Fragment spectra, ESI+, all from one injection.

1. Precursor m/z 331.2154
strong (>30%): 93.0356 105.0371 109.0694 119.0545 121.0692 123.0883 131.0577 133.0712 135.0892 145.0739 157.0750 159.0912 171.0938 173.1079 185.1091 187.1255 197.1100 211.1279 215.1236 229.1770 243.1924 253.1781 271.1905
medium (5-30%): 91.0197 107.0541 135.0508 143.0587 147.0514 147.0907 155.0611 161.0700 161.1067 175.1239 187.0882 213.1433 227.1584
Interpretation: Fragments with one fitting formula: 173.1079 C11H13N2+, 159.0912 C10H11N2+. Possible markers: 159.0912 (tryptophan immonium). Retention time: 225 s.

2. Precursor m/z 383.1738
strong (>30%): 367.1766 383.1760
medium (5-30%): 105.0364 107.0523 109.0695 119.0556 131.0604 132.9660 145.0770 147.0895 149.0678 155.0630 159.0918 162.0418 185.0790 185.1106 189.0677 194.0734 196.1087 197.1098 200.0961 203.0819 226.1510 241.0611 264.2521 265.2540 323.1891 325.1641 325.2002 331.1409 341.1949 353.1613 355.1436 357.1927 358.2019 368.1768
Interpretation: Fragments with one fitting formula: 159.0918 C10H11N2+, 131.0604 C8H7N2+. Possible markers: 159.0918 (tryptophan immonium). Retention time: 276 s.

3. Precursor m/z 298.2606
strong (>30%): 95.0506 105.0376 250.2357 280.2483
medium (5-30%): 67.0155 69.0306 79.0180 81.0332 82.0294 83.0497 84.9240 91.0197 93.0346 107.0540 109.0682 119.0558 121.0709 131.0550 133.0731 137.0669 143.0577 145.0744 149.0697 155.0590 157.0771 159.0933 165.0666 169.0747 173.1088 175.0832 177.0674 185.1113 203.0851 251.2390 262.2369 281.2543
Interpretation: Precursor loses H2O to 280.2483. Fragments with one fitting formula: 83.0497 C5H7O+, 81.0332 C5H5O+, 79.0180 C5H3O+. Retention time: 281 s.

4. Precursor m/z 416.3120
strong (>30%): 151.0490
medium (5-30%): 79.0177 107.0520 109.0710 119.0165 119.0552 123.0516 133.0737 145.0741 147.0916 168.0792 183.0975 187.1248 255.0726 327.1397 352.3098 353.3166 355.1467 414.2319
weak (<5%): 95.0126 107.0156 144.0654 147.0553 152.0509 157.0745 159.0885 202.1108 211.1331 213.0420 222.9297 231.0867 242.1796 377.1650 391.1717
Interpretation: Fragments with one fitting formula: 147.0916 C9H11N2+, 79.0177 C5H3O+. Retention time: 289 s.

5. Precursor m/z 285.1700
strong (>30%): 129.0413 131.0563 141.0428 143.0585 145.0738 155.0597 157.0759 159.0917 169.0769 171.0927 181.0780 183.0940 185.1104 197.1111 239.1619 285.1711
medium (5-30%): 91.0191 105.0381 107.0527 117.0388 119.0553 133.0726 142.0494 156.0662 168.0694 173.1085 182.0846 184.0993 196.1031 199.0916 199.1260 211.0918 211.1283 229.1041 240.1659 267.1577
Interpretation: Precursor loses H2O to 267.1577. Fragments with one fitting formula: 159.0917 C10H11N2+, 157.0759 C10H9N2+. Possible markers: 159.0917 (tryptophan immonium). Retention time: 313 s.

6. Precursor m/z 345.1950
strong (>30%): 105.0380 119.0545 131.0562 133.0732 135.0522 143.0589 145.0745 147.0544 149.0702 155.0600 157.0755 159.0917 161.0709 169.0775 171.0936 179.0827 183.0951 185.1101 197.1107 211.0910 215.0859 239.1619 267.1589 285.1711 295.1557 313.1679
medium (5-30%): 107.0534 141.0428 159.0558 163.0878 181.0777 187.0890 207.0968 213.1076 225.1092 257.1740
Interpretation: Precursor loses CH4O to 313.1679. Fragments with one fitting formula: 159.0917 C10H11N2+, 157.0755 C10H9N2+. Possible markers: 159.0917 (tryptophan immonium). Retention time: 314 s.

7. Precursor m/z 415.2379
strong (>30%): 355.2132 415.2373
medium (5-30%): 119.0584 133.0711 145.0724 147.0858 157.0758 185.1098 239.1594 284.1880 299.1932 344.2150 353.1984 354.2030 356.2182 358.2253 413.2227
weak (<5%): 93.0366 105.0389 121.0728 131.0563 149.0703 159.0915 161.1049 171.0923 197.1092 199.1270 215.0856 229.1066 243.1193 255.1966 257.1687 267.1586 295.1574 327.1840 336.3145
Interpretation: Fragments with one fitting formula: 159.0915 C10H11N2+, 157.0758 C10H9N2+. Retention time: 327 s.

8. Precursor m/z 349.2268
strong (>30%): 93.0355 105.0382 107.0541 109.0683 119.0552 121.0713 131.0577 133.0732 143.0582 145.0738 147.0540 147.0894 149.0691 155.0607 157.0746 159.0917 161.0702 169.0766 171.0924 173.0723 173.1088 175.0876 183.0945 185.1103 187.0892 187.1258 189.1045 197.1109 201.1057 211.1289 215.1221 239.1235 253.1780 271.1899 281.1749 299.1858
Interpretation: Fragments with one fitting formula: 169.0766 C11H9N2+, 159.0917 C10H11N2+, 155.0607 C10H7N2+. Possible markers: 159.0917 (tryptophan immonium). Retention time: 339 s.

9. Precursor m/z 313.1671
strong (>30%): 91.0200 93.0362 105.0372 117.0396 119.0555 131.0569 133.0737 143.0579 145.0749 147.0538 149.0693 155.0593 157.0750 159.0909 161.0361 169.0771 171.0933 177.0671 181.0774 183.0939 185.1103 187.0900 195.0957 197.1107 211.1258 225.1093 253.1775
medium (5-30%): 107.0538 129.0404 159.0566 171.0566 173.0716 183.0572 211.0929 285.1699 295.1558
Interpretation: Precursor loses H2O to 295.1558. Retention time: 348 s.

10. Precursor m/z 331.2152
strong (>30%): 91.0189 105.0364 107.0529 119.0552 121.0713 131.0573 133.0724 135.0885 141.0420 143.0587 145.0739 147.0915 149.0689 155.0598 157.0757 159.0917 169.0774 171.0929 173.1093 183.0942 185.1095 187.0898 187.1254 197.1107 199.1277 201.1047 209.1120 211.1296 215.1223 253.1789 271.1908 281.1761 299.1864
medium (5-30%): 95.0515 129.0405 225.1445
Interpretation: Fragments with one fitting formula: 159.0917 C10H11N2+, 157.0757 C10H9N2+, 147.0915 C9H11N2+. Possible markers: 159.0917 (tryptophan immonium). Retention time: 349 s.

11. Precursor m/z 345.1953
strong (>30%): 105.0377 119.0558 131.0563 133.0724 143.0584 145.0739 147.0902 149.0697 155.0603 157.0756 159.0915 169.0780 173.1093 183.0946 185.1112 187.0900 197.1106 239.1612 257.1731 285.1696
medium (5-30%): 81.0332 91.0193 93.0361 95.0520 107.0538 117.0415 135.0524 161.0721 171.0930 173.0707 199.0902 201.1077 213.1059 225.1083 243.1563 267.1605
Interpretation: Fragments with one fitting formula: 159.0915 C10H11N2+, 157.0756 C10H9N2+, 81.0332 C5H5O+. Possible markers: 159.0915 (tryptophan immonium). Retention time: 352 s.

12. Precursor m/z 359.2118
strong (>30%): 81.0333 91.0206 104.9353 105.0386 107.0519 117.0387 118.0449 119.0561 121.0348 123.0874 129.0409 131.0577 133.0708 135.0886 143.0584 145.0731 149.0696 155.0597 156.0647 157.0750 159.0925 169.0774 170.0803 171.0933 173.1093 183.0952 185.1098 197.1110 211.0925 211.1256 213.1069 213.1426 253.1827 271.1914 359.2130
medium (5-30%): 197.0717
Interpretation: Fragments with one fitting formula: 81.0333 C5H5O+. Retention time: 406 s.

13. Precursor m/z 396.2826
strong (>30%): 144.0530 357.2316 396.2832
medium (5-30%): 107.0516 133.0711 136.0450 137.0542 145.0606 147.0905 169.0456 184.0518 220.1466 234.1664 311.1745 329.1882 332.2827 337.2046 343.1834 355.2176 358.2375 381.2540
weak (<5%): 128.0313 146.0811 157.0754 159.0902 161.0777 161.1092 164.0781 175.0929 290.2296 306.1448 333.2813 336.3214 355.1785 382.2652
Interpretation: Fragments with one fitting formula: 146.0811 C6H12NO3+, 145.0606 C5H9N2O3+. Retention time: 422 s.

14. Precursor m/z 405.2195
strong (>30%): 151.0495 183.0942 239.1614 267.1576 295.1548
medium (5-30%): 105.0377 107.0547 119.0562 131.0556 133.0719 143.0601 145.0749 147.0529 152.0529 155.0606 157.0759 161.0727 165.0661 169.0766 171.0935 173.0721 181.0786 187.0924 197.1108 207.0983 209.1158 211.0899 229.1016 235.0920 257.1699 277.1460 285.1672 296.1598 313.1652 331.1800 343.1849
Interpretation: Fragments with one fitting formula: 169.0766 C11H9N2+, 157.0759 C10H9N2+, 155.0606 C10H7N2+, 143.0601 C9H7N2+. Retention time: 423 s.

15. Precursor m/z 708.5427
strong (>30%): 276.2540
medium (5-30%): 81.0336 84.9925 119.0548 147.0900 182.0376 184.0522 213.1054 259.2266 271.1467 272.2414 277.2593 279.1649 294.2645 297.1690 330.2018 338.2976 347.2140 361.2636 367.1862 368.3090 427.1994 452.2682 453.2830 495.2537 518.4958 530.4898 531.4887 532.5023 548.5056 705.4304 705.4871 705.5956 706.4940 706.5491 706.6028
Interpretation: A weak lead: HexCer 35:3;O3, C41H75NO9, [M+H-H2O]+. Retention time: 555 s.

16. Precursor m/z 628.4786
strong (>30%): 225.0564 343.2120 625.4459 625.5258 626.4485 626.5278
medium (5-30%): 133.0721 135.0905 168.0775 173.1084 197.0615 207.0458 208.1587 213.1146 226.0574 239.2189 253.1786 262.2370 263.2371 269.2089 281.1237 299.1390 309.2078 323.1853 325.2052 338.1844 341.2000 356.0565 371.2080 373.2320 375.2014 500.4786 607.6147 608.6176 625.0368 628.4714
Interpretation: Unknown. Retention time: 561 s.

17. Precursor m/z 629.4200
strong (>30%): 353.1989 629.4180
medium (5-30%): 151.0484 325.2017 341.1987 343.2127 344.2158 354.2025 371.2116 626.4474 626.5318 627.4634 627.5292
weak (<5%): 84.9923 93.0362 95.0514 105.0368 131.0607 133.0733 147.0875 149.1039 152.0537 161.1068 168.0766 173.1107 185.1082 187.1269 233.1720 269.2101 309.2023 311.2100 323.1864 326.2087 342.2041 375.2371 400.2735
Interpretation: Fragments with one fitting formula: 168.0766 C7H10N3O2+, 161.1068 C10H13N2+, 131.0607 C8H7N2+. Retention time: 570 s.

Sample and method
Organism or sample type: Sarcophyton glaucum
Instrument: maXis
Preparation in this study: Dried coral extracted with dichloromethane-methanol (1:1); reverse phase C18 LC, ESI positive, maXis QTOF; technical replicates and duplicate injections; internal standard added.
Setting: Peleliu
Material: soft coral crude extract
Extract: dichloromethane-methanol (1:1)
Latitude and longitude as deposited: 6.98 N, 134.22 E
Method: C18 reverse phase, ESI positive, maXis
Strain: S. glaucum clade F
Title: Sarcophyton coral samples from Palau
Repository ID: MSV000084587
